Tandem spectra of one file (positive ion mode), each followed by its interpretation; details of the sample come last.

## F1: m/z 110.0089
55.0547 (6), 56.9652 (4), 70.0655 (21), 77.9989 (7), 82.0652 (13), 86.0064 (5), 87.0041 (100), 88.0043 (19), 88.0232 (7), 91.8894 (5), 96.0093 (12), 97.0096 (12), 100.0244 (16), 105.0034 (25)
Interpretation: Probably not a sample metabolite as such: magnesium adduct ion, MgC3H4NO2+. (p = 0.94). RT = 246 s

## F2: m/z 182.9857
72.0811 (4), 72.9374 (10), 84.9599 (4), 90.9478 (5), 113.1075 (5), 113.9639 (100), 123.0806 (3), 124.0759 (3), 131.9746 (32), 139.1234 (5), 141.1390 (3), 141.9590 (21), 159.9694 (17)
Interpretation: Likely inorganic or metal-containing ion. (p = 0.80). RT = 248 s

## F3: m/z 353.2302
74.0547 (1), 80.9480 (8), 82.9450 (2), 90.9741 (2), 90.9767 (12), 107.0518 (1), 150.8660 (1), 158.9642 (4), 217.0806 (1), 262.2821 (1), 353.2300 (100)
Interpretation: Ion formula probably C18H34NaO5+. This scan alone may not settle the call. RT = 247 s

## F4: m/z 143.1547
72.0811 (32, C4H10N+ (C4H9N lost)), 79.0181 (13), 84.9598 (44), 85.0762 (8, C4H9N2+ (C4H10 lost)), 88.0232 (7), 98.0601 (8), 98.0965 (18, C6H12N+ (C2H7N lost)), 100.1121 (80, C6H14N+ (C2H5N lost)), 102.9704 (9), 114.1154 (100), 115.1188 (7), 120.0238 (11), 121.9664 (42), 143.1546 (20, C8H19N2+ (precursor))
Interpretation: Likely formula C8H18N2 ([M+H]+, ion C8H19N2+). (p = 0.74). RT = 247 s

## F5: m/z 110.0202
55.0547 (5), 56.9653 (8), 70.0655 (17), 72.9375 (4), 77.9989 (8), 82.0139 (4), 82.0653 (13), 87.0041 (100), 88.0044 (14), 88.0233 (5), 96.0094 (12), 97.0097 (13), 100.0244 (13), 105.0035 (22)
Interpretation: Probably not a sample metabolite as such: magnesium adduct ion, MgC2H4N3O+. (p = 0.91). RT = 245 s

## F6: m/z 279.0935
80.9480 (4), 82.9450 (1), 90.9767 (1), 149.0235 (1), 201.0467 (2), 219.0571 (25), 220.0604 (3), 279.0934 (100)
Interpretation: Ion formula probably C18H16OP+. RT = 249 s

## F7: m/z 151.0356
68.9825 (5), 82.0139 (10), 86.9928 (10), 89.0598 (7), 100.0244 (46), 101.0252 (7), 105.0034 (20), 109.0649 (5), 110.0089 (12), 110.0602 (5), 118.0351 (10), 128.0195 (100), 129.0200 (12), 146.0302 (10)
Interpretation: Probably not a sample metabolite as such: magnesium adduct ion, MgC5H7N2O2+. (p = 0.79). RT = 244 s

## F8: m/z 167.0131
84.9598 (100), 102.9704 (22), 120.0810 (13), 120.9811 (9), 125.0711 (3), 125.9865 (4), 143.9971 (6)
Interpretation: Probably not a sample metabolite as such: calcium adduct ion, CaC5H7N2O2+. (p = 0.86). RT = 243 s

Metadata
Species: Homo sapiens
MS platform: Q Exactive
Preparation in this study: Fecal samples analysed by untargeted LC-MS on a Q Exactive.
Clinical group: inflammatory bowel disease
Material: feces
Study: IBD Stool Samples Metabolomics
